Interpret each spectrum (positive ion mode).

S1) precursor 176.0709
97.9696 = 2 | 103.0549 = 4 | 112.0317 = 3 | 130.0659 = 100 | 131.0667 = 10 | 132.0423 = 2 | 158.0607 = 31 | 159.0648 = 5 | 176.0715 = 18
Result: Likely formula C10H9NO2 ([M+H]+, ion C10H10NO2+). A better scan would help confirm this. Confidence 0.90. It comes off at 137 s.
Assigned peaks: 130.0659 C9H8N+ (CH2O2 lost); 158.0607 C10H8NO+ (H2O lost); 176.0715 C10H10NO2+ (precursor)

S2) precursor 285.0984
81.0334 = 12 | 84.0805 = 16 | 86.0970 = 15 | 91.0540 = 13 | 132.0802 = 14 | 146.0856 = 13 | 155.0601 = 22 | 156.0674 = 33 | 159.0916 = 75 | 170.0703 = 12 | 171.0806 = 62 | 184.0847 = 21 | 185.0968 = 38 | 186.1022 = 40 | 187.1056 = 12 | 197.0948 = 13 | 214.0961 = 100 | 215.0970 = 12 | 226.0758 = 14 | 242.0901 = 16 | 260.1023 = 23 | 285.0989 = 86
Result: Low-mass fragments fit 86.0970 C5H12N+, 84.0805 C5H10N+. Tentative formulas, best first: C14H13N4O3+, score 0.50. It comes off at 144 s.

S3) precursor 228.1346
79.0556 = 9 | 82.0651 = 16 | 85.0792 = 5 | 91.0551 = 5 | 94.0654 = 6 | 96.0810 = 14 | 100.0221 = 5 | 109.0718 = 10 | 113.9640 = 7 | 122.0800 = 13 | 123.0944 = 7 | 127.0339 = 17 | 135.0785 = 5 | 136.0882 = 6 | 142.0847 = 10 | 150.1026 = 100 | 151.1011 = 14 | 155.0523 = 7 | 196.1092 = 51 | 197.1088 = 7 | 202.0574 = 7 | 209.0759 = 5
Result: Ion formula probably C10H18N3O3+. A better scan would help confirm this. Confidence 0.70. It comes off at 140 s.
Assigned peaks: 79.0556 C6H7+; 82.0651 C5H8N+; 91.0551 C7H7+; 94.0654 C6H8N+; 96.0810 C6H10N+; 122.0800 C4H12NO3+; 150.1026 C8H12N3+ (C2H6O3 lost); 196.1092 C9H14N3O2+ (CH4O lost)

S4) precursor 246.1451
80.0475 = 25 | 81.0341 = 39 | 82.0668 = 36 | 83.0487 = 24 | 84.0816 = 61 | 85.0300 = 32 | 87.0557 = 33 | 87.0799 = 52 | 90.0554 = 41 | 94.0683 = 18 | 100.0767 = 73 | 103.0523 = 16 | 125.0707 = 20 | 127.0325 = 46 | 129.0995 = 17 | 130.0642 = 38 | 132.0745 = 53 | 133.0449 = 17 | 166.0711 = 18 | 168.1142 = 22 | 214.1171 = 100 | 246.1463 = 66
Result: Low-mass fragments fit 90.0554 C3H8NO2+, 87.0557 C3H7N2O+, 85.0300 C4H5O2+, 84.0816 C5H10N+, 82.0668 C5H8N+. Tentative formulas, best first: C10H20N3O4+, score 0.44. It comes off at 139 s.

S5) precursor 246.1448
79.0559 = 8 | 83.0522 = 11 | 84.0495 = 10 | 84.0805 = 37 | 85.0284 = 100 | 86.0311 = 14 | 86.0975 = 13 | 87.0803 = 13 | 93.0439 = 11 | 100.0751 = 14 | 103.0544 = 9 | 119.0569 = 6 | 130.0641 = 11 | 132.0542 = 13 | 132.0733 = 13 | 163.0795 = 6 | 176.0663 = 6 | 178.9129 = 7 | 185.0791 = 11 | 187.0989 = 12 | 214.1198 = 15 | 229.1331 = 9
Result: Mass differences fit CH4O to 214.1198. Low-mass fragments fit 86.0975 C5H12N+, 84.0805 C5H10N+, 79.0559 C6H7+. Tentative formulas, best first: C10H20N3O4+, score 0.24. It comes off at 141 s.

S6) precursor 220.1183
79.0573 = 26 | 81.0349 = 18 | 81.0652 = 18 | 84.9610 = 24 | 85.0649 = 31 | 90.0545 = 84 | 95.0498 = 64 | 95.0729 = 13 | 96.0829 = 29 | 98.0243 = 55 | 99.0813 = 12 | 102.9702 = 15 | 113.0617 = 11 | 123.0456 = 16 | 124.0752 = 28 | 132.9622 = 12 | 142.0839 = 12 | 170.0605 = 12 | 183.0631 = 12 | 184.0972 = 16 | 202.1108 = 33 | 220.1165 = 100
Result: [M+H]+ of C9H17NO5; best candidate, uncertain: pantothenic acid, CC(C)(CO)C(O)C(=O)NCCC(=O)O. Confidence 0.58. It comes off at 114 s.
Ranked candidates for C9H17NO5 [M+H]+: 0.58 pantothenic acid, CC(C)(CO)C(O)C(=O)NCCC(=O)O; 0.07 3-[(2,4-dihydroxy-4-methylpentanoyl)amino]propanoic acid, CC(C)(O)CC(O)C(=O)NCCC(=O)O; 0.35 other
Assigned peaks: 81.0349 C5H5O+; 85.0649 C5H9O+; 90.0545 C3H8NO2+; 95.0498 C6H7O+; 98.0243 C4H4NO2+; 99.0813 C6H11O+; 123.0456 C7H7O2+ (C2H11NO3 lost); 124.0752 C7H10NO+ (C2H8O4 lost); 184.0972 C9H14NO3+ (2 H2O lost); 220.1165 C9H18NO5+ (precursor)

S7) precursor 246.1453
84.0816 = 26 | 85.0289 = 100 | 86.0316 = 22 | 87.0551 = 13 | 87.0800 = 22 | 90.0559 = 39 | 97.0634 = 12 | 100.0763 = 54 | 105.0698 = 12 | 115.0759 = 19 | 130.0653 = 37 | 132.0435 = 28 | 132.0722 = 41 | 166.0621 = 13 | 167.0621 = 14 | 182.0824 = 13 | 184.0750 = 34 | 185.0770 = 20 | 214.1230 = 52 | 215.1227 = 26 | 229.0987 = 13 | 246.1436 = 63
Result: Low-mass fragments fit 90.0559 C3H8NO2+, 87.0551 C3H7N2O+, 85.0289 C4H5O2+, 84.0816 C5H10N+. It comes off at 140 s.

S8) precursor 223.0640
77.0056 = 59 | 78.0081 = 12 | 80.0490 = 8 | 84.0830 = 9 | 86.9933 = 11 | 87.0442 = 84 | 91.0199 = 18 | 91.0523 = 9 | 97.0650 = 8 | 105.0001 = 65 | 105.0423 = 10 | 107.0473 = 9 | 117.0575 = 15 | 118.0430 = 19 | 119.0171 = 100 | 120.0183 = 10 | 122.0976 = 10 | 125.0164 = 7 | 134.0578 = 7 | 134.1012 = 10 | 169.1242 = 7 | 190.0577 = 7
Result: Ion formula probably C8H15O5S+. Confidence 0.59. It comes off at 145 s.
Ranked candidates for C8H14O5S [M+H]+: 0.38 methyl 3-(3-methoxy-3-oxopropyl)sulfinylpropanoate, COC(=O)CCS(=O)CCC(=O)OC; 0.62 other
Assigned peaks: 77.0056 C2H5OS+; 87.0442 C4H7O2+; 91.0199 C3H7OS+; 97.0650 C6H9O+; 105.0001 C3H5O2S+; 119.0171 C4H7O2S+

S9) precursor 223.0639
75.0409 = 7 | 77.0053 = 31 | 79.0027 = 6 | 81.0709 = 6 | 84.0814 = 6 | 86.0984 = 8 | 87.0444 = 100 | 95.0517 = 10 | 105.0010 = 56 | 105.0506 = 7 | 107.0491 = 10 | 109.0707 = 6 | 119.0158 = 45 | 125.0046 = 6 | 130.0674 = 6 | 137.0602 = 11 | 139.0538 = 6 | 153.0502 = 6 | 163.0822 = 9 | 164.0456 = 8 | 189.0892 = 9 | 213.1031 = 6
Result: Ion formula probably C8H15O5S+. This spectrum alone may not be enough to confirm it. Confidence 0.59. It comes off at 143 s.
Ranked candidates for C8H14O5S [M+H]+: 0.28 methyl 3-(3-methoxy-3-oxopropyl)sulfinylpropanoate, COC(=O)CCS(=O)CCC(=O)OC; 0.72 other
Assigned peaks: 77.0053 C2H5OS+; 79.0027 CH3O4+; 81.0709 C6H9+; 87.0444 C4H7O2+; 105.0010 C3H5O2S+; 107.0491 C7H7O+; 119.0158 C4H7O2S+; 125.0046 C6H5OS+ (C2H10O4 lost); 137.0602 C8H9O2+ (H6O3S lost)

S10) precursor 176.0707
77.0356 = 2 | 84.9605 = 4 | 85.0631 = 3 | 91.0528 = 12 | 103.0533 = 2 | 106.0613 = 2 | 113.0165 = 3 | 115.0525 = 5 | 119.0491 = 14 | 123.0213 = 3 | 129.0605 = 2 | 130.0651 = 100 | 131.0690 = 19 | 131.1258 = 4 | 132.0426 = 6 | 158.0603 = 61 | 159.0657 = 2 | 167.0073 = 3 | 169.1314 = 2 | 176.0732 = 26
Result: Likely formula C10H9NO2 ([M+H]+, ion C10H10NO2+). A better scan would help confirm this. Confidence 0.86. It comes off at 138 s.
Assigned peaks: 91.0528 C7H7+ (C3H3NO2 lost); 119.0491 C8H7O+ (C2H3NO lost); 130.0651 C9H8N+ (CH2O2 lost); 158.0603 C10H8NO+ (H2O lost)

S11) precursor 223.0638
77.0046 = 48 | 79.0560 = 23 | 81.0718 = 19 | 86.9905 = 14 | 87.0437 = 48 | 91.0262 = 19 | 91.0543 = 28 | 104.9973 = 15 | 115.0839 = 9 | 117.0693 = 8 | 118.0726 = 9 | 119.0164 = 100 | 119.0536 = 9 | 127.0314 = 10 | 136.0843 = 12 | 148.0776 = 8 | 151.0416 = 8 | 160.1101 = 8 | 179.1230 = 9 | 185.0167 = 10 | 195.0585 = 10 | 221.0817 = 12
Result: Ion formula probably C8H15O5S+. Confidence 0.57. It comes off at 142 s.
Ranked candidates for C8H14O5S [M+H]+: 0.21 methyl 3-(3-methoxy-3-oxopropyl)sulfinylpropanoate, COC(=O)CCS(=O)CCC(=O)OC; 0.79 other
Assigned peaks: 77.0046 C2H5OS+; 86.9905 C3H3OS+; 87.0437 C4H7O2+; 91.0543 C7H7+; 119.0164 C4H7O2S+; 119.0536 C5H11OS+; 151.0416 C5H11O3S+ (C3H4O2 lost)

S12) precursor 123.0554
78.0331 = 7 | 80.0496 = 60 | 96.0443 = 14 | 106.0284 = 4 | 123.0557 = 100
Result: [M+H]+ of C6H6N2O, probably Nicotinamide, NC(=O)c1cccnc1. Likely class: Pyridines and derivatives. Confidence 0.90. It comes off at 120 s.
Ranked candidates for C6H6N2O [M+H]+: 0.90 Nicotinamide, NC(=O)c1cccnc1; 0.10 other
Assigned peaks: 78.0331 C5H4N+ (CH3NO lost); 80.0496 C5H6N+ (HNCO lost); 96.0443 C5H6NO+ (HCN lost); 106.0284 C6H4NO+ (NH3 lost); 123.0557 C6H7N2O+ (precursor)

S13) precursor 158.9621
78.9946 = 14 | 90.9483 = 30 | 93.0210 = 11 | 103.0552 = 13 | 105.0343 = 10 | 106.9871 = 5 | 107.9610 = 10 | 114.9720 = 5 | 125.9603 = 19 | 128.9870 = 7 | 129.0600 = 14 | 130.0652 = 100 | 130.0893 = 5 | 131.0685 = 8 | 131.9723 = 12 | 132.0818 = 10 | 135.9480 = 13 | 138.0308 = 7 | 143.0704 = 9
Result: Reads as inorganic or metal-containing ion. A better scan would help confirm this. Confidence 0.78. It comes off at 110 s.

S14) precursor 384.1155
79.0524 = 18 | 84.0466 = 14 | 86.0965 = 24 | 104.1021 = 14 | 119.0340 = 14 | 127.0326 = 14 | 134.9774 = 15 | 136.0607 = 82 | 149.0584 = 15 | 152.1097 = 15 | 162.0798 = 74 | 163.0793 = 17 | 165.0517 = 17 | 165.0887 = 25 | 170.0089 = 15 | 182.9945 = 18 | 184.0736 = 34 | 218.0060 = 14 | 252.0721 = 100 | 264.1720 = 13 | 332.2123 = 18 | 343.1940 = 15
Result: Mass differences fit C5H8O4 to 252.0721. Low-mass fragments fit 170.0089 C6H4NO5+, 86.0965 C5H12N+. It comes off at 127 s.

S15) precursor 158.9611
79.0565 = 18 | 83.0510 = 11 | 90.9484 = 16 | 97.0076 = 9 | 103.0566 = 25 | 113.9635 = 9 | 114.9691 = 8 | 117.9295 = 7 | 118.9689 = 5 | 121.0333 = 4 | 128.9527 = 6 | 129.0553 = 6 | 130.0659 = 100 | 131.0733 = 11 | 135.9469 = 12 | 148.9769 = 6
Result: Reads as inorganic or metal-containing ion. A better scan would help confirm this. Confidence 0.73. It comes off at 136 s.

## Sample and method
Organism: Mus musculus
MS platform: maXis
This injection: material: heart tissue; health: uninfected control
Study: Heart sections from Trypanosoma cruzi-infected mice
